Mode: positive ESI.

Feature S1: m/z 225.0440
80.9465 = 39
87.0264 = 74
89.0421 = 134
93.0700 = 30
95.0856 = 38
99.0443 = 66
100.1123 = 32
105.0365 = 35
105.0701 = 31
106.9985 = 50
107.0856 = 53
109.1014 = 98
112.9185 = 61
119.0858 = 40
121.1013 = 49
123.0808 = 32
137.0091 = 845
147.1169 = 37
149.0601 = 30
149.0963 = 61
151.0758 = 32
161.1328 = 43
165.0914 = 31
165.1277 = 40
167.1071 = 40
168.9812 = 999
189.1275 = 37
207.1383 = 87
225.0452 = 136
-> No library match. Formula candidates: C8H9N4O2S+, score 0.16. Precursor loses C4H8 to 168.9812. Small ions: 99.0443 C5H7O2+. RT 413 s.

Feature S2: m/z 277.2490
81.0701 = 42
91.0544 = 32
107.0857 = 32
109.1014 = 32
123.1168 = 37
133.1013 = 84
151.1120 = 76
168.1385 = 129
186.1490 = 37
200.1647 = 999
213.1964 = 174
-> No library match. Formula candidates: C14H33N2O3+, score 0.35. RT 411 s.

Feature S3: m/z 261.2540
79.0545 = 34
81.0702 = 90 C6H9+
83.0859 = 120 C6H11+
85.0651 = 60 C5H9O+
93.0700 = 66 C7H9+
95.0858 = 112 C7H11+
97.0650 = 57 C6H9O+
97.1014 = 115 C7H13+
99.0443 = 52 C5H7O2+
107.0859 = 137 C8H11+
109.0648 = 35
109.1016 = 70 C8H13+
111.0805 = 96 C7H11O+
121.1013 = 85 C9H13+
123.0806 = 33
125.0963 = 70 C8H13O+
133.1016 = 31
135.1170 = 47 C10H15+
163.1484 = 526
181.1590 = 449
198.1855 = 395 C12H24NO+ loss of C2H9NO
199.1694 = 126
201.0907 = 87
201.1277 = 35
215.1075 = 31
216.1962 = 999 C12H26NO2+ loss of C2H7N
243.0992 = 53
243.1383 = 86
243.1766 = 31
-> Best ion formula, uncertain: C14H33N2O2+. This ion alone may not settle the call. Estimated probability 0.58. RT 410 s.

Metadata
Source given for the study: environmental samples
Acquired on: Q Exactive
Preparation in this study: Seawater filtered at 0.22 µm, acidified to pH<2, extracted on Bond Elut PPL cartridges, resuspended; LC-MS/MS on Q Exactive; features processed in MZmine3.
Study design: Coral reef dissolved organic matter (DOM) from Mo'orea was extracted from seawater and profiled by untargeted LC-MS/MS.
Material: seawater DOM (PPL extract)
Setting: coral reef, Mo'orea
Method: Q Exactive LC-MS/MS, PPL extract
Title: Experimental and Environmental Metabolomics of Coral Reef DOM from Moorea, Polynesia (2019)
